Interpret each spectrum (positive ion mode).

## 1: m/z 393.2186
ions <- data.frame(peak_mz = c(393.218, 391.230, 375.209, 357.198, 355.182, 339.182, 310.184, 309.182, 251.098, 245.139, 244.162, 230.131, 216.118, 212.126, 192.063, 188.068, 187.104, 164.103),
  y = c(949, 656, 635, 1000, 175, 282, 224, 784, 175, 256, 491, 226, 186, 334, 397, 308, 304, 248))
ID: Tentative composition C17H33N2O8+. This scan alone may not settle the call. (p = 0.54). Elutes at 1.4 min.
Annotated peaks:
  192.063 = C10H10NO3+
  212.126 = C11H18NO3+
  245.139 = C12H21O5+
  309.182 = C16H25N2O4+ (loss of CH8O4)
  357.198 = C17H29N2O6+ (loss of 2 H2O)
  375.209 = C17H31N2O7+ (loss of H2O)
  393.218 = precursor

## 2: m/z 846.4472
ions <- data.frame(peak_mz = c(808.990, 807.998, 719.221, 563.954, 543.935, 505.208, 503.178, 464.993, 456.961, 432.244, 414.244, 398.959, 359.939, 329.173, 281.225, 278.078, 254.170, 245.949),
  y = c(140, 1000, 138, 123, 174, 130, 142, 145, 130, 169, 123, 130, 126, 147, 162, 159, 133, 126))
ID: Tentative composition C48H64NO12+. This ion alone may not settle the call. Much of the strong signal is not assigned to this ion. Elutes at 5.3 min.

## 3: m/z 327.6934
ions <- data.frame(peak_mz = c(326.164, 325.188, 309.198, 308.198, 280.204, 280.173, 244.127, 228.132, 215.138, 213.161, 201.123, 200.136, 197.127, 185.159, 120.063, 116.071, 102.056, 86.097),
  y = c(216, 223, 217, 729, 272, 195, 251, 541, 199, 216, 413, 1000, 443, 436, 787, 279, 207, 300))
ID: Low-mass fragments fit 116.071 C5H10NO2+, 102.056 C4H8NO2+, 86.097 C5H12N+. Commonly read as 86.097 (leucine or isoleucine immonium), though other structures fit. Formula: undetermined. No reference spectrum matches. Elutes at 2.8 min.

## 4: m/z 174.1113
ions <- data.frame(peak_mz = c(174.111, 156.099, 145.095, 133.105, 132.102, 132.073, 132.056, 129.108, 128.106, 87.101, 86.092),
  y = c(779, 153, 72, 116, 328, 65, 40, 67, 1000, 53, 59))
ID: C8H16NO3+; most likely C8H15NO3 as [M+H]+. No structure assigned. Class: Carboxylic acids and derivatives. This scan alone may not settle the call. (p = 0.92). Elutes at 2.4 min.
Possible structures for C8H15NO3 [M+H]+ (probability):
  N-acetyl-l-leucine, CC(=O)NC(CC(C)C)C(=O)O, p=46%
  N-Acetyl-allo-isoleucine, CCC(C)C(NC(C)=O)C(=O)O, p=9%
  N-acetyl-d-norleucine, CCCCC(NC(C)=O)C(=O)O, p=3%
  none of these, p=42%
Annotated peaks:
  128.106 = C7H14NO+ (loss of CH2O2)
  132.102 = C6H14NO2+ (loss of C2H2O)
  174.111 = precursor

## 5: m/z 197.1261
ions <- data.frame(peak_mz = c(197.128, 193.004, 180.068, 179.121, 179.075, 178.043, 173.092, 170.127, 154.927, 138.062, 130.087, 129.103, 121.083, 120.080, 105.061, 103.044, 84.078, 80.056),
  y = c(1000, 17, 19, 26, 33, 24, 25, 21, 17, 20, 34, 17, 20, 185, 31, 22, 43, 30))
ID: Tentative composition C10H17N2O2+. This scan alone may not settle the call. Elutes at 1.5 min.

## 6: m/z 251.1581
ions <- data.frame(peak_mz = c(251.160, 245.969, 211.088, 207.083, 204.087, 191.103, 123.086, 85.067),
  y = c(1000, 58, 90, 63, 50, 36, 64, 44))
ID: Tentative composition C13H24NaO3+. This ion alone may not settle the call. Elutes at 4.8 min.

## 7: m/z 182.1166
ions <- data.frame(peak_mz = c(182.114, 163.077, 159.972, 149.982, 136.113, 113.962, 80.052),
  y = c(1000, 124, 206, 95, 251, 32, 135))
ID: Losses from the precursor: CH2O2 to 136.113. Low-mass fragments fit 136.113 C9H14N+. Formula: undetermined. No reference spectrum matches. Elutes at 4.3 min.

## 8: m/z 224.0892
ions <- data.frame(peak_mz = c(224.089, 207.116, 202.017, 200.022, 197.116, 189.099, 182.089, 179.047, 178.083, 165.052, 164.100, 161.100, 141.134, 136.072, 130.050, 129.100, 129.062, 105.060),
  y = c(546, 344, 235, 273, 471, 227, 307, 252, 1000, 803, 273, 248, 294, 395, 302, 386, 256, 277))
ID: Losses from the precursor: CH2O2 to 178.083. Formula: undetermined. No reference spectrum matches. Elutes at 1.4 min.

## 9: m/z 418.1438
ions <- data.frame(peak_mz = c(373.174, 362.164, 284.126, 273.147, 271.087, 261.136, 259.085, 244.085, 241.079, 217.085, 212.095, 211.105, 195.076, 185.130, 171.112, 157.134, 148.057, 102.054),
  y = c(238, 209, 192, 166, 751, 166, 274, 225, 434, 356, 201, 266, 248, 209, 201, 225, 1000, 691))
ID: Low-mass fragments fit 102.054 C4H8NO2+. Formula candidates: C20H24N3O5S+ (score 0.18, explains 87%). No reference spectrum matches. Elutes at 1.3 min.

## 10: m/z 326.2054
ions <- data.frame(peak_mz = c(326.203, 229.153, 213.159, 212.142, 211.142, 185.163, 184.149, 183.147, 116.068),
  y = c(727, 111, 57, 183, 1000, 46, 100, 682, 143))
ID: Tentative composition C16H28N3O4+. This spectrum alone may not be enough to confirm it. (p = 0.55). Elutes at 2.1 min.
Annotated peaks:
  183.147 = C10H19N2O+
  185.163 = C10H21N2O+
  211.142 = C11H19N2O2+
  212.142 = C15H18N+
  213.159 = C11H21N2O2+
  229.153 = C11H21N2O3+ (loss of C5H7NO)
  326.203 = precursor

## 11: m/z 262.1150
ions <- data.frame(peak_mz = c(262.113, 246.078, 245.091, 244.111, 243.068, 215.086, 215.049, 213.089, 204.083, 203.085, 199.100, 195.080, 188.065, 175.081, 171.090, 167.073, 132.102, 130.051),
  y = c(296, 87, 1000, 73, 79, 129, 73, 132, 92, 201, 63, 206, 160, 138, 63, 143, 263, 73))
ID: Tentative composition C13H16N3O3+. This scan alone may not settle the call. (p = 0.77). Elutes at 1.5 min.
Annotated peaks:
  130.051 = C5H8NO3+
  171.090 = C11H11N2+ (loss of C2H5NO3)
  245.091 = C13H13N2O3+ (loss of NH3)

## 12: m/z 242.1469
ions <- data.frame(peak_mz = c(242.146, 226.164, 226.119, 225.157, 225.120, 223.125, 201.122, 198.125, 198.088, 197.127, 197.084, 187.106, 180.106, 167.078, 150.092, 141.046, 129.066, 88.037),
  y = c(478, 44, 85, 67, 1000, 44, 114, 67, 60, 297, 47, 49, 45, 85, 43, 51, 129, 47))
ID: Tentative composition C11H20N3O3+. This scan alone may not settle the call. Elutes at 1.4 min.

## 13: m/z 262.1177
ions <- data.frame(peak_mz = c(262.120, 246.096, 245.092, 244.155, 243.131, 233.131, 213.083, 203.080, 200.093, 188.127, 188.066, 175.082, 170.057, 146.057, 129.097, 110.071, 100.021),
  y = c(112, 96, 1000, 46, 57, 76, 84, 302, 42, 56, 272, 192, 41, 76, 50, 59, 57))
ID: C13H16N3O3+; most likely C13H15N3O3 as [M+H]+. No structure assigned. (p = 0.82). Elutes at 1.6 min.
Annotated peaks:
  110.071 = C5H8N3+
  146.057 = C4H8N3O3+
  170.057 = C6H8N3O3+ (loss of C7H8)
  203.080 = C11H11N2O2+ (loss of C2H5NO)
  245.092 = C13H13N2O3+ (loss of NH3)
  262.120 = precursor

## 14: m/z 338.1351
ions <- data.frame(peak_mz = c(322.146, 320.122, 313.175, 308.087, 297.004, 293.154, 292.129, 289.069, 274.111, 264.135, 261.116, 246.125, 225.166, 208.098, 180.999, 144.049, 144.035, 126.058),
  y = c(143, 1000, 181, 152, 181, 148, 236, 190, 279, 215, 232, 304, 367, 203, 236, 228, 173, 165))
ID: Losses from the precursor: H2O to 320.122, CH2O2 to 292.129, C2H2O3 to 264.135. Formula: undetermined. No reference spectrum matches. Elutes at 4.4 min.

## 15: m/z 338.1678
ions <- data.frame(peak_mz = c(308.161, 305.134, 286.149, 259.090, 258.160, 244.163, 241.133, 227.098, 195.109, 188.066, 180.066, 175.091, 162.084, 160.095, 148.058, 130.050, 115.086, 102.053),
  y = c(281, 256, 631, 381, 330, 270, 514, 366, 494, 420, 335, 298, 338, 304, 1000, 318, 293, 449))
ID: Low-mass fragments fit 115.086 C5H11N2O+, 102.053 C4H8NO2+. Formula: undetermined. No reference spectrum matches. Elutes at 0.9 min.

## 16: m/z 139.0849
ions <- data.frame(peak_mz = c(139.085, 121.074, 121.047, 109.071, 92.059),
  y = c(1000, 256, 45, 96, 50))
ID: Composition C7H11N2O+; not identified further. This scan alone may not settle the call. Elutes at 1.5 min.

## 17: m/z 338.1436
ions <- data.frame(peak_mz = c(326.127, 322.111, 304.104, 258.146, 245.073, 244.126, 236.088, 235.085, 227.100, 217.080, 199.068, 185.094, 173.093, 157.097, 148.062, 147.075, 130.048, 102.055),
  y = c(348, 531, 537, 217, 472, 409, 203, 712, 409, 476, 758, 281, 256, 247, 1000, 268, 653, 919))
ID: Low-mass fragments fit 102.055 C4H8NO2+. Formula: undetermined. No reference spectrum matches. Elutes at 1.9 min.

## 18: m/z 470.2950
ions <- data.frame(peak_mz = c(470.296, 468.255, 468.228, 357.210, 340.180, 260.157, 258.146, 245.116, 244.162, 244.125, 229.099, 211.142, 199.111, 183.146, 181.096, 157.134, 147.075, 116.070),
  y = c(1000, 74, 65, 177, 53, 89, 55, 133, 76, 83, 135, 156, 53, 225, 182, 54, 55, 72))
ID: Low-mass fragments fit 147.075 C5H11N2O3+, 116.070 C5H10NO2+. Formula: undetermined. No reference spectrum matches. Elutes at 2.3 min.

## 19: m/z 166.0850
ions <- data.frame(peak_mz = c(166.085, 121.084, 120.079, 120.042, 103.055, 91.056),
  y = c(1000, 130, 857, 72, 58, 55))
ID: Composition C9H12NO2+; not identified further. (p = 0.92). Elutes at 0.8 min.
Possible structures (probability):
  Cinnamic acid, O=C(O)C=Cc1ccccc1 as [M+NH4]+, p=30%
  Phenylalanine, NC(Cc1ccccc1)C(=O)O as [M+H]+, p=8%
  none of these, p=62%
Annotated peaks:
  91.056 = C7H7+ (loss of C2H5NO2)
  103.055 = C8H7+ (loss of CH5NO2)
  120.042 = C7H6NO+ (loss of C2H6O)
  120.079 = C8H10N+ (loss of CH2O2)
  166.085 = precursor

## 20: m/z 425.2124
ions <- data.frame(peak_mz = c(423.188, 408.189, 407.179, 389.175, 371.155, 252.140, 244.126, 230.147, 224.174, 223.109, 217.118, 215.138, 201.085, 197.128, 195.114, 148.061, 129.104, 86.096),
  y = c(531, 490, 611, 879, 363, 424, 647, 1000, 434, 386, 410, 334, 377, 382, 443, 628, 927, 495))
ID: Losses from the precursor: NH3 to 408.189. Low-mass fragments fit 129.104 C6H13N2O+, 86.096 C5H12N+. Commonly read as 86.096 (leucine or isoleucine immonium), though other structures fit. Formula: undetermined. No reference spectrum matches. Elutes at 1.7 min.

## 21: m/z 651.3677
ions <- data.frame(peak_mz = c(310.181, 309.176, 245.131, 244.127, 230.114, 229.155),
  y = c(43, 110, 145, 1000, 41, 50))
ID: C31H51N6O9+; most likely C31H50N6O9 as [M+H]+. No structure assigned. (p = 0.89). Elutes at 4.0 min.
Annotated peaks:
  229.155 = C11H21N2O3+
  230.114 = C9H16N3O4+
  309.176 = C11H25N4O6+

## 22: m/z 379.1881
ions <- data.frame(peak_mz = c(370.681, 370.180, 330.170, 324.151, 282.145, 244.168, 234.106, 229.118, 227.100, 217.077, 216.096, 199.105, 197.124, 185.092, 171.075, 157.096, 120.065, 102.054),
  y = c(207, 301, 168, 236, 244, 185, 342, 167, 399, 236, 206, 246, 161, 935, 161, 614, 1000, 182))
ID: Low-mass fragments fit 120.065 C4H10NO3+, 102.054 C4H8NO2+. Formula candidates: C16H31N2O6S+ (score 0.21, explains 86%). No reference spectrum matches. Elutes at 2.3 min.

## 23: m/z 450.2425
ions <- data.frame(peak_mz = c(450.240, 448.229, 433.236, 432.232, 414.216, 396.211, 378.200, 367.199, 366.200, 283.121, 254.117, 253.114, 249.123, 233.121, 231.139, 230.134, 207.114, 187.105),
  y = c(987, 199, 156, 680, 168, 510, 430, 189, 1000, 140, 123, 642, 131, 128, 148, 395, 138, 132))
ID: Losses from the precursor: H2O to 432.232, 3 H2O to 396.211. Formula candidates: C23H36N3O4S+ (score 0.14, explains 96%). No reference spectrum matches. Elutes at 2.2 min.

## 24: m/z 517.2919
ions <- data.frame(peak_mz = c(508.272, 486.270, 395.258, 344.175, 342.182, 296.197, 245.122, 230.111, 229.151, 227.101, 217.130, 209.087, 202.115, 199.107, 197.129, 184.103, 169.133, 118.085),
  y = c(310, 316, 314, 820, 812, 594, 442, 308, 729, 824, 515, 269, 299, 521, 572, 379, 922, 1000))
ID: Low-mass fragments fit 118.085 C5H12NO2+. Formula: undetermined. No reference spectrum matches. Elutes at 3.8 min.

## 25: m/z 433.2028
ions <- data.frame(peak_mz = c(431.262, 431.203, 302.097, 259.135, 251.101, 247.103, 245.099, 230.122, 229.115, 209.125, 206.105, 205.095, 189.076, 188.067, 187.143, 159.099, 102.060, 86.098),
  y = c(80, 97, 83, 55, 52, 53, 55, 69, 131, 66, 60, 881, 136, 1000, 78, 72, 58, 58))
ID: Tentative composition C19H30N4NaO6+. This ion alone may not settle the call. (p = 0.62). Elutes at 1.3 min.
Annotated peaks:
  86.098 = C5H12N+
  187.143 = C9H19N2O2+
  302.097 = C14H17NNaO5+

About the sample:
Source: Staphylococcus simulans
MS platform: maXis
Study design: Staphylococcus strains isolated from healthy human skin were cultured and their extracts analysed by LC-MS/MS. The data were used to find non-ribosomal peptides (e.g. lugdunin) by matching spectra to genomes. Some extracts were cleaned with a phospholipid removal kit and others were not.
Material: bacterial culture supernatant extract
Setting: healthy human skin isolate
Medium: Tryptic Soy Broth
Extract: methanol
Project: Staphylococcus healthy skin isolates
Accession: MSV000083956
